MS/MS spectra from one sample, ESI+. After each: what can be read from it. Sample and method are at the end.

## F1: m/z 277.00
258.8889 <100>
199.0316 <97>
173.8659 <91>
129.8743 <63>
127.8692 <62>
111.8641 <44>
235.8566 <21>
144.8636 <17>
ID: Reads as inorganic or metal-containing ion. A better scan would help confirm this. Elutes at 237 s.

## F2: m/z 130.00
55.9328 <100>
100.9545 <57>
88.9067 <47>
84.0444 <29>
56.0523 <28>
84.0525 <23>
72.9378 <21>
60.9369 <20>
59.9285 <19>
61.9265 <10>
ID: Reads as inorganic or metal-containing ion. Elutes at 238 s.

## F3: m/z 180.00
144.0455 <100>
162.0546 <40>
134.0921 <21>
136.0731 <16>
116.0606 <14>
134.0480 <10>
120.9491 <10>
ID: Reads as inorganic or metal-containing ion. A better scan would help confirm this. Elutes at 238 s.

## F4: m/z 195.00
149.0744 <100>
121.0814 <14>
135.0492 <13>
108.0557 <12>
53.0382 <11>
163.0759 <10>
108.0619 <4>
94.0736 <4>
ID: No formula scored well. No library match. Elutes at 238 s.

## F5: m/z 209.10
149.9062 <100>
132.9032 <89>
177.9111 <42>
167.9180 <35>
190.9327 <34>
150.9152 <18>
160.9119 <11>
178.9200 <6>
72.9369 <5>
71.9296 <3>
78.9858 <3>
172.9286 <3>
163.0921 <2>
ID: Reads as inorganic or metal-containing ion. Elutes at 238 s.

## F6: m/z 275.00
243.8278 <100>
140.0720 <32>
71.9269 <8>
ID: Reads as inorganic or metal-containing ion. A better scan would help confirm this. Elutes at 238 s.

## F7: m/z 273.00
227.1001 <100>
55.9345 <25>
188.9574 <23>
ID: Reads as inorganic or metal-containing ion. A better scan would help confirm this. Elutes at 238 s.

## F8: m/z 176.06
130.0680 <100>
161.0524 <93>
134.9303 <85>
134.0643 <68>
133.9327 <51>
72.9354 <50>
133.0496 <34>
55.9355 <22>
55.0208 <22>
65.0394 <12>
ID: Reads as inorganic or metal-containing ion. A better scan would help confirm this. Elutes at 239 s.

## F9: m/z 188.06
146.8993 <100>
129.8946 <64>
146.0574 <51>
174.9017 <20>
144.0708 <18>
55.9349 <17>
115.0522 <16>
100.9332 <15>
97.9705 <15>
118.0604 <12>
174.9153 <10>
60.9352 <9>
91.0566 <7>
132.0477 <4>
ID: Reads as inorganic or metal-containing ion. A better scan would help confirm this. Elutes at 239 s.

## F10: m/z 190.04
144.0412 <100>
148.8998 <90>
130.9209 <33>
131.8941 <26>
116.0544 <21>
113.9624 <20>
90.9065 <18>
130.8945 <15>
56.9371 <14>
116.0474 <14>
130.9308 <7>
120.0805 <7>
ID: Reads as inorganic or metal-containing ion. Elutes at 239 s.

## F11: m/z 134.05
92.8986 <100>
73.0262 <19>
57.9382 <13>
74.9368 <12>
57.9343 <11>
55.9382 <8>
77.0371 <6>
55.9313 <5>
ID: Reads as inorganic or metal-containing ion. A better scan would help confirm this. Elutes at 239 s.

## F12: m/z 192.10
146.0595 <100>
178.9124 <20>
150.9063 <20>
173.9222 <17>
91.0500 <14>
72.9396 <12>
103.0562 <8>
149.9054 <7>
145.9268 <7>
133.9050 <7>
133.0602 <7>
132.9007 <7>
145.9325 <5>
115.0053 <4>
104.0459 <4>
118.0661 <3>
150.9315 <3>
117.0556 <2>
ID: Reads as inorganic or metal-containing ion. A better scan would help confirm this. Elutes at 239 s.

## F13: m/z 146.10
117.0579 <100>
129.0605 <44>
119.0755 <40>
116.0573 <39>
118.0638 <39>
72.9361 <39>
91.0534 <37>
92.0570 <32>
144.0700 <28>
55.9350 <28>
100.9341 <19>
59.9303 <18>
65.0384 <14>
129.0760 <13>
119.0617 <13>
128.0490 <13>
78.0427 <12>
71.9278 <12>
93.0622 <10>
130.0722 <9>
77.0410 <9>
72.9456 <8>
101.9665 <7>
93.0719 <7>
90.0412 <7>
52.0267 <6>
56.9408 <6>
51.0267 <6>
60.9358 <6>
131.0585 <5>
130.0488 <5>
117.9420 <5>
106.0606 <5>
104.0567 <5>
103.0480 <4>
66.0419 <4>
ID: Reads as inorganic or metal-containing ion. A better scan would help confirm this. Elutes at 239 s.

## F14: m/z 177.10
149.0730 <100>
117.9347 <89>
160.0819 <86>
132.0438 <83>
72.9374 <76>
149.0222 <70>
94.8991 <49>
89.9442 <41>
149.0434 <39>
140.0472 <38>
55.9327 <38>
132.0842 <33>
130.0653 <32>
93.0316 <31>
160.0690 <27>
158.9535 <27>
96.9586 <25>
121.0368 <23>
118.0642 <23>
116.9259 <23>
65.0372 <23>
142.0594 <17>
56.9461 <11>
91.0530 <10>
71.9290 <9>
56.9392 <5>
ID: No formula scored well. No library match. Elutes at 240 s.

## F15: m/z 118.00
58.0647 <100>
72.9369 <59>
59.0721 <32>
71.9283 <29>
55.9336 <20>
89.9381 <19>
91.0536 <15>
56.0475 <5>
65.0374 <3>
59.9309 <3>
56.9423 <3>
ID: Reads as inorganic or metal-containing ion. Elutes at 240 s.

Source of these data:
Instrument: ABI Sciex 5600 TripleTOF
Study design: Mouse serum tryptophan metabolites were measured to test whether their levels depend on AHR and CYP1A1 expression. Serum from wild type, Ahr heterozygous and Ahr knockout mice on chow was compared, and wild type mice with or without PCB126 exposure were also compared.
Run type: standard
Sample: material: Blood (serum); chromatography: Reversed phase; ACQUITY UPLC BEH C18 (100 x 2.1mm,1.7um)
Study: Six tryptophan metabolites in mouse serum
